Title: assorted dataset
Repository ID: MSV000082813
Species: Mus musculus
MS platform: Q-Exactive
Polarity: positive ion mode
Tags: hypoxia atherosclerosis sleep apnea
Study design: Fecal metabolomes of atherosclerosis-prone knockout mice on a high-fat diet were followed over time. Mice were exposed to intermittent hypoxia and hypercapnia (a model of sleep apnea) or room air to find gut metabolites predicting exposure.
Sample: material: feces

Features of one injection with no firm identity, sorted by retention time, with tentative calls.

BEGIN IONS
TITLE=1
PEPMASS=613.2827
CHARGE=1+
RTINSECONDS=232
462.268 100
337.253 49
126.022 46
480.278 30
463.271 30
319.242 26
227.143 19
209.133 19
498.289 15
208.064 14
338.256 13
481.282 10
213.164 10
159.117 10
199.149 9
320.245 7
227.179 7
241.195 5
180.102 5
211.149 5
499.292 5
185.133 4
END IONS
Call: Tentatively 3-Sulfocholyltaurine, CC(CCC(=O)NCCS(=O)(=O)O)C1CCC2C3C(O)CC4CC(OS(=O)(=O)O)CCC4(C)C3CC(O)C12C or a related isomer (C26H45NO10S2, [M+NH4]+). Class: Steroids and steroid derivatives. Confidence 0.52.
Structure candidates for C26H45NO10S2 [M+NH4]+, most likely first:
- 28% 3-Sulfocholyltaurine, CC(CCC(=O)NCCS(=O)(=O)O)C1CCC2C3C(O)CC4CC(OS(=O)(=O)O)CCC4(C)C3CC(O)C12C
- 14% CC(CCC(=O)NCCS(=O)(=O)O)C1CCC2C3C(OS(=O)(=O)O)CC4CC(O)CCC4(C)C3CC(O)C12C
- 3% CC(CCC(=O)NCCS(=O)(=O)O)C1CCC2C3C(O)CC4CC(O)CCC4(C)C3CC(OS(=O)(=O)O)C12C (in silico)
- 55% other
Assigned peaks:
- 126.022 C2H8NO3S+
- 159.117 C12H15+
- 180.102 C10H14NO2+
- 185.133 C14H17+
- 199.149 C15H19+
- 208.064 C7H14NO4S+
- 211.149 C16H19+
- 213.164 C16H21+
- 227.143 C16H19O+
- 227.179 C17H23+
- 241.195 C18H25+

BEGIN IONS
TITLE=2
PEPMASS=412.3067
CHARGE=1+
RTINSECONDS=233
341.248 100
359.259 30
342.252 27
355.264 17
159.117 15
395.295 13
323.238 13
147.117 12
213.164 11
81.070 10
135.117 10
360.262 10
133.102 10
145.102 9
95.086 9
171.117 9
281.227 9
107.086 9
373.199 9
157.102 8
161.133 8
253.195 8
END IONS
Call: [M+NH4]+ of C23H38O5; best candidate, uncertain: Norcholic acid, CC(CC(=O)O)C1CCC2C3C(O)CC4CC(O)CCC4(C)C3CC(O)C12C. Class: Steroids and steroid derivatives. Confidence 0.51.
Structure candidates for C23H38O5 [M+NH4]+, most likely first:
- 51% Norcholic acid, CC(CC(=O)O)C1CCC2C3C(O)CC4CC(O)CCC4(C)C3CC(O)C12C
- 8% CC(CCC(=O)O)C1CCC2C1C(O)CC1C2C(O)CC2CC(O)CCC21C
- 5% CC(CCC(=O)O)C1CCC2C3C(O)CC4CC(O)CCC4C3CC(O)C12C
- 4% Noravicholic acid, CC(CC(=O)O)C1C(O)CC2C3C(O)CC4CC(O)CCC4(C)C3CCC21C
- 4% CC(CCC(=O)O)C1C(O)CC2C1CCC1C2C(O)CC2CC(O)CCC21C
- 28% other
Assigned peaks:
- 81.070 C6H9+
- 95.086 C7H11+
- 107.086 C8H11+
- 133.102 C10H13+
- 135.117 C10H15+
- 145.102 C11H13+
- 147.117 C11H15+
- 157.102 C12H13+
- 159.117 C12H15+
- 161.133 C12H17+
- 171.117 C13H15+
- 213.164 C16H21+
- 281.227 C21H29+
- 323.238 C23H31O+ loss of H11NO4
- 341.248 C23H33O2+ loss of H9NO3
- 359.259 C23H35O3+ loss of 2 H2O + NH3

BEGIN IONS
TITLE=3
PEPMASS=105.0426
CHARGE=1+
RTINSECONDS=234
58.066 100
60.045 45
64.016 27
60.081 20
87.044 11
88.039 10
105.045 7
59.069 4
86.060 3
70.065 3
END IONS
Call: Composition C4H6N2Na+; not identified further. This ion alone may not settle the call.

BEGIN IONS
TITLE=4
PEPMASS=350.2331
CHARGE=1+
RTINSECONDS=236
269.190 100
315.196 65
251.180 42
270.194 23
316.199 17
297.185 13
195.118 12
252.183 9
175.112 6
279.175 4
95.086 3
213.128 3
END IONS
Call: Tentatively CC(C)(O)c1ccc2c(c1)C(O)CC1C(C)(C(=O)O)CCCC21C or a related isomer (C20H28O4, [M+NH4]+). Confidence 0.65.
Structure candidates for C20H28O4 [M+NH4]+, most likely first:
- 28% CC(C)(O)c1ccc2c(c1)C(O)CC1C(C)(C(=O)O)CCCC21C
- 12% CC(CO)c1ccc2c(c1)C(O)CC1C(C)(C(=O)O)CCCC21C
- 5% 1beta,7beta-Dihydroxydehydroabietic acid, CC(C)c1ccc2c(c1)C(O)CC1C(C)(C(=O)O)CCC(O)C21C
- 3% CC(C)(O)c1ccc2c(c1)CCC1C(C)(C(=O)O)CCC(O)C21C
- 3% CC(O)(CO)c1ccc2c(c1)CCC1C(C)(C(=O)O)CCCC21C
- 49% other
Assigned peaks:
- 175.112 C12H15O+
- 251.180 C19H23+ loss of CH9NO4
- 269.190 C19H25O+ loss of CH7NO3
- 297.185 C20H25O2+ loss of 2 H2O + NH3
- 315.196 C20H27O3+ loss of H2O + NH3

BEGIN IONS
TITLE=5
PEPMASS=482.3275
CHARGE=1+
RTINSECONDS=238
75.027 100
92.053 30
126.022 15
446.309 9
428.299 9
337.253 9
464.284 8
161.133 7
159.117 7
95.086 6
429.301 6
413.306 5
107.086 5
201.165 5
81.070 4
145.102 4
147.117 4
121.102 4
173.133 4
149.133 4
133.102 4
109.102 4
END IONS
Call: [M+H]+ of C27H47NO4S; best candidate, uncertain: CSCCNC(=O)CCC(C)C1CCC2C3C(O)C(O)C4CC(O)CCC4(C)C3CCC12C. Class: Steroids and steroid derivatives. Confidence 0.55.
Structure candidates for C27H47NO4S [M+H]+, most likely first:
- 55% CSCCNC(=O)CCC(C)C1CCC2C3C(O)C(O)C4CC(O)CCC4(C)C3CCC12C
- 17% CSCCNC(=O)CCC(C)C1CCC2C3C(O)CC4CC(O)CCC4(C)C3CC(O)C12C
- 28% other
Assigned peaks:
- 75.027 C3H7S+
- 81.070 C6H9+
- 92.053 C3H10NS+
- 95.086 C7H11+
- 107.086 C8H11+
- 121.102 C9H13+
- 126.022 C2H8NO3S+
- 133.102 C10H13+
- 145.102 C11H13+
- 147.117 C11H15+
- 149.133 C11H17+
- 159.117 C12H15+
- 161.133 C12H17+
- 173.133 C13H17+
- 201.165 C15H21+
- 337.253 C24H33O+
- 413.306 C27H41O3+ loss of H7NOS
- 428.299 C27H42NOS+ loss of 3 H2O
- 446.309 C27H44NO2S+ loss of 2 H2O

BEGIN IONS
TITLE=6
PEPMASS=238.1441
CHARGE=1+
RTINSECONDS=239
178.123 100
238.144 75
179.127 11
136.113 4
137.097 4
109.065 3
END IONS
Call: Ion C13H20NO3+, likely [M+H]+ of C13H19NO3; structure open. Confidence 0.85.
Assigned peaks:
- 178.123 C11H16NO+ loss of C2H4O2
- 238.144 precursor

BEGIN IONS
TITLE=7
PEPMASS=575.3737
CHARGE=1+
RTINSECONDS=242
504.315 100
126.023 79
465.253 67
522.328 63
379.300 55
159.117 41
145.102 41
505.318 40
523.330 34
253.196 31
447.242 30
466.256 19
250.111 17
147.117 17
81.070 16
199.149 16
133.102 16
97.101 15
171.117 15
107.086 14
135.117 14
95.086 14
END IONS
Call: Tentatively CC(CCCC(C)C1CCC2C3C(O)CC4CC(O)CCC4(C)C3CC(O)C12C)C(=O)NCCS(=O)(=O)O or a related isomer (C29H51NO7S, [M+NH4]+). Class: Steroids and steroid derivatives. Confidence 0.52.
Structure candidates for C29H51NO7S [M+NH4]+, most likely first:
- 18% CC(CCCC(C)C1CCC2C3C(O)CC4CC(O)CCC4(C)C3CC(O)C12C)C(=O)NCCS(=O)(=O)O
- 6% CC(CCCC(C)C1CCC2C3C(O)CC4CC(O)CC(O)C4(C)C3CCC12C)C(=O)NCCS(=O)(=O)O
- 76% other
Assigned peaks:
- 81.070 C6H9+
- 95.086 C7H11+
- 97.101 C7H13+
- 107.086 C8H11+
- 126.023 C2H8NO3S+
- 133.102 C10H13+
- 135.117 C10H15+
- 145.102 C11H13+
- 147.117 C11H15+
- 159.117 C12H15+
- 171.117 C13H15+
- 199.149 C15H19+
- 250.111 C10H20NO4S+
- 253.196 C19H25+
- 447.242 C22H39O7S+
- 504.315 C29H46NO4S+ loss of H9NO3
- 522.328 C29H48NO5S+ loss of 2 H2O + NH3

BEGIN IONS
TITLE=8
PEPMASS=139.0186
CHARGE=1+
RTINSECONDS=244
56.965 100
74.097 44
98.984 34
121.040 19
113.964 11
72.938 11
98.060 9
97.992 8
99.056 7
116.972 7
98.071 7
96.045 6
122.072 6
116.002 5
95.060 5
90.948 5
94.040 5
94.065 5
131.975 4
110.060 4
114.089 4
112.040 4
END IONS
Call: Not annotated.
